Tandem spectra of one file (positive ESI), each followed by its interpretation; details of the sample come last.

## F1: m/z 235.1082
# ++++ (>70%)
120.081 [C8H10N+] / 235.109 [precursor]
# +++ (30-70%)
207.110
# ++ (10-30%)
84.077 / 103.055 [C8H7+] / 144.052 / 162.094 / 189.094
# + (<10%)
86.095 / 87.056 [C3H7N2O+] / 91.055 [C7H7+] / 94.030 [C5H4NO+] / 104.007 / 114.043 / 132.082 / 136.089 / 144.080 [C10H10N+] / 166.061 / 172.076 [C11H10NO+] / 179.057 / 190.103 / 217.093
Interpretation: [M+H]+ of C12H14N2O3; probably CYCLO(-PHE-SER), O=C1NC(Cc2ccccc2)C(=O)NC1CO or a near isomer. RT = 1.4 min.
Structure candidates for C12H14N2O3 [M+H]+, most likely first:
- CYCLO(-PHE-SER), O=C1NC(Cc2ccccc2)C(=O)NC1CO (0.70)
- none of these (0.30)

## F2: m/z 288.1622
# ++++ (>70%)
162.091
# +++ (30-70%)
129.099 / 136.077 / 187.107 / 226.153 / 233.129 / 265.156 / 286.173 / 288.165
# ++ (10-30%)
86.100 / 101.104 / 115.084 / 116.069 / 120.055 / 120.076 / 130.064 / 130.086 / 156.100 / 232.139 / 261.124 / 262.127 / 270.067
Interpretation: By mass alone: 116.069 C5H10NO2+. No formula scored well. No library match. RT = 1.3 min

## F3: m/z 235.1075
# ++++ (>70%)
120.080 [C8H10N+]
# +++ (30-70%)
91.054 [C7H7+] / 207.113 [C11H15N2O2+] / 235.108 [precursor]
# ++ (10-30%)
75.064 / 110.074 / 121.087 / 160.075 [C10H10NO+] / 162.093 / 189.098 / 208.115
# + (<10%)
84.042 / 108.054 / 115.050 [C4H7N2O2+] / 119.950 / 146.064 / 149.008 / 162.997 / 191.122 / 198.102 / 209.123 / 217.103
Interpretation: Likely formula C12H14N2O3 ([M+H]+, ion C12H15N2O3+). RT = 1.4 min.
Structure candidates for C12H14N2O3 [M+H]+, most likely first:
- CYCLO(-PHE-SER), O=C1NC(Cc2ccccc2)C(=O)NC1CO (0.14)
- none of these (0.86)

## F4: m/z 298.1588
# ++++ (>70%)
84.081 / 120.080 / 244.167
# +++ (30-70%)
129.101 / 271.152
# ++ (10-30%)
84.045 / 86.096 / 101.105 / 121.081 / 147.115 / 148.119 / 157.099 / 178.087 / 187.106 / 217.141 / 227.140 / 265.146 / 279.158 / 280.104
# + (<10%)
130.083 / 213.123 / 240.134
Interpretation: By mass alone: 86.096 C5H12N+, 84.081 C5H10N+, 84.045 C4H6NO+. No formula scored well. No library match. RT = 1.3 min

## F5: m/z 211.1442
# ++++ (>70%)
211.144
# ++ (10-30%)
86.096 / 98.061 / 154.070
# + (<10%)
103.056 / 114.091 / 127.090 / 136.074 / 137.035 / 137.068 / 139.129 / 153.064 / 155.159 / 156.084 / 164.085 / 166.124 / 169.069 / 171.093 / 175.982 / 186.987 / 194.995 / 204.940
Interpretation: Best ion formula, uncertain: C11H19N2O2+. Possibly formed in the source. RT = 1.2 min

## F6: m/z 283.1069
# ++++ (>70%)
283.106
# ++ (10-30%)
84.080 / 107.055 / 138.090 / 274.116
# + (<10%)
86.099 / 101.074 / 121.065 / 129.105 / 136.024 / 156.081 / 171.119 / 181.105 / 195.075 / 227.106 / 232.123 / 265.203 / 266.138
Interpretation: Best ion formula, uncertain: C14H16N2NaO3+. Another ion of the same compound would help confirm this. RT = 1.5 min

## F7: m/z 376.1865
# ++++ (>70%)
233.128 [C13H17N2O2+]
# +++ (30-70%)
261.124 [C14H17N2O3+]
# ++ (10-30%)
116.071 [C5H10NO2+] / 136.076 [C8H10NO+] / 279.134 [C14H19N2O4+]
# + (<10%)
119.048 [C8H7O+] / 171.109 / 234.134 / 262.126 / 348.063 / 376.188 [precursor]
Interpretation: [M+H]+ of C19H25N3O5; probably Pro-Tyr-Pro, O=C(NC(Cc1ccc(O)cc1)C(=O)N1CCCC1C(=O)O)C1CCCN1 or a near isomer. RT = 1.3 min.
Structure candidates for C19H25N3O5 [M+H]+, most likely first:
- Pro-Tyr-Pro, O=C(NC(Cc1ccc(O)cc1)C(=O)N1CCCC1C(=O)O)C1CCCN1 (0.72)
- none of these (0.28)

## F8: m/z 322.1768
# ++++ (>70%)
120.080 [C8H10N+]
# +++ (30-70%)
219.150 [C13H19N2O+] / 223.108 [C11H15N2O3+]
# ++ (10-30%)
247.145 [C14H19N2O2+]
# + (<10%)
121.085 / 220.152 / 224.112
Interpretation: [M+H]+ of C16H23N3O4; probably Val-Phe-Gly, CC(C)C(N)C(=O)NC(Cc1ccccc1)C(=O)NCC(=O)O or a near isomer. RT = 1.4 min.
Structure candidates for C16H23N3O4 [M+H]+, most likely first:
- Val-Phe-Gly, CC(C)C(N)C(=O)NC(Cc1ccccc1)C(=O)NCC(=O)O (0.79)
- none of these (0.21)

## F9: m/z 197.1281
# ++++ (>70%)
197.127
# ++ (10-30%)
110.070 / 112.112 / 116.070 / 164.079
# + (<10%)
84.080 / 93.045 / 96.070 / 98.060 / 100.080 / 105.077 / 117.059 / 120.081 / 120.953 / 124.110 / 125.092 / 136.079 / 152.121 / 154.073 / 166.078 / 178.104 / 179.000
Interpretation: The ion is C10H17N2O2+. A better scan would help confirm this. RT = 1.4 min

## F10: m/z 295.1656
# ++++ (>70%)
84.081 [C5H10N+]
# +++ (30-70%)
129.102 [C6H13N2O+]
# ++ (10-30%)
86.092 / 120.082 [C8H10N+] / 123.036 / 129.076 / 136.079 / 147.105 / 175.122 [C11H15N2+] / 178.089 / 196.059 [C9H10NO4+] / 200.062 / 214.970 / 230.044 / 240.133 / 244.153 / 271.144 / 276.117 / 279.160 / 282.145
# + (<10%)
165.107 / 181.083
Interpretation: Tentatively H-Leu-Tyr-OH, CC(C)CC(N)C(=O)NC(Cc1ccc(O)cc1)C(=O)O or a related isomer (C15H22N2O4, [M+H]+). A better scan would help confirm this. RT = 1.3 min.
Structure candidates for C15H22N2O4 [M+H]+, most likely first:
- H-Leu-Tyr-OH, CC(C)CC(N)C(=O)NC(Cc1ccc(O)cc1)C(=O)O (0.53)
- Ile-Tyr, CCC(C)C(N)C(=O)NC(Cc1ccc(O)cc1)C(=O)O (0.08)
- none of these (0.39)

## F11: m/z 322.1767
# ++++ (>70%)
120.081 [C8H10N+] / 219.149 [C13H19N2O+] / 223.108 [C11H15N2O3+]
# ++ (10-30%)
220.153 / 224.112 / 247.145 [C14H19N2O2+]
# + (<10%)
121.083
Interpretation: [M+H]+ of C16H23N3O4; probably Val-Phe-Gly, CC(C)C(N)C(=O)NC(Cc1ccccc1)C(=O)NCC(=O)O or a near isomer. RT = 1.4 min.
Structure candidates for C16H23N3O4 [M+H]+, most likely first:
- Val-Phe-Gly, CC(C)C(N)C(=O)NC(Cc1ccccc1)C(=O)NCC(=O)O (0.79)
- none of these (0.21)

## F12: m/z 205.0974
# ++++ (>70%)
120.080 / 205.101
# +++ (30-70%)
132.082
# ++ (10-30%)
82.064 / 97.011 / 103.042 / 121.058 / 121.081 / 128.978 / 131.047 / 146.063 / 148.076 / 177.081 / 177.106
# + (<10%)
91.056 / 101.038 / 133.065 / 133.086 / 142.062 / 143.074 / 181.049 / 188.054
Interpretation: Ranked ion formulas (unconfirmed): C11H13N2O2+ (42% of fragment height). If right, neutral C11H12N2O2, [M+H]+. Assuming C11H13N2O2+: fragments: 148.076 C9H10NO+, 133.065 C9H9O+, 132.082 C9H10N+, 120.080 C8H10N+, 101.038 C8H5+, 82.064 C5H8N+. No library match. RT = 1.4 min

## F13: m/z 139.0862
# ++++ (>70%)
139.085 [precursor]
# +++ (30-70%)
121.074 [C7H9N2+]
# ++ (10-30%)
109.076 [C6H9N2+]
# + (<10%)
80.046 / 82.065 [C5H8N+] / 92.053 / 96.067 / 116.967 / 121.027 / 135.951
Interpretation: Best ion formula, uncertain: C7H11N2O+. RT = 1.3 min

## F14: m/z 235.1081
# ++++ (>70%)
120.082 [C8H10N+] / 235.108 [precursor]
# +++ (30-70%)
207.111 [C11H15N2O2+]
# ++ (10-30%)
110.068 / 115.051 [C4H7N2O2+] / 129.100 / 134.073 / 134.093 / 162.084 / 166.095 / 189.097 / 189.117 / 208.122
# + (<10%)
87.053 / 103.051 [C3H7N2O2+] / 143.087 [C11H11+] / 164.062 / 175.107 / 177.102 [C10H13N2O+] / 178.922 / 183.890 / 190.133
Interpretation: Likely formula C12H14N2O3 ([M+H]+, ion C12H15N2O3+). RT = 1.4 min.
Structure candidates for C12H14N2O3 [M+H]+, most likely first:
- CYCLO(-PHE-SER), O=C1NC(Cc2ccccc2)C(=O)NC1CO (0.12)
- none of these (0.88)

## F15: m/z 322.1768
# ++++ (>70%)
120.080 [C8H10N+]
# +++ (30-70%)
219.149 [C13H19N2O+] / 223.107 [C11H15N2O3+]
# ++ (10-30%)
247.145 [C14H19N2O2+]
# + (<10%)
121.083 / 220.154
Interpretation: [M+H]+ of C16H23N3O4; probably Val-Phe-Gly, CC(C)C(N)C(=O)NC(Cc1ccccc1)C(=O)NCC(=O)O or a near isomer. Class: Polypeptides. RT = 1.4 min.
Structure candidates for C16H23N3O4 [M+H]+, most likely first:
- Val-Phe-Gly, CC(C)C(N)C(=O)NC(Cc1ccccc1)C(=O)NCC(=O)O (0.79)
- none of these (0.21)

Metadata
Organism: Candida dubliniensis
Instrument: maXis 4G
Material: culture supernatant
Extract: solid-phase extraction, methanol eluate
Medium: tryptic soy broth
Project: AMG Bloom Attack
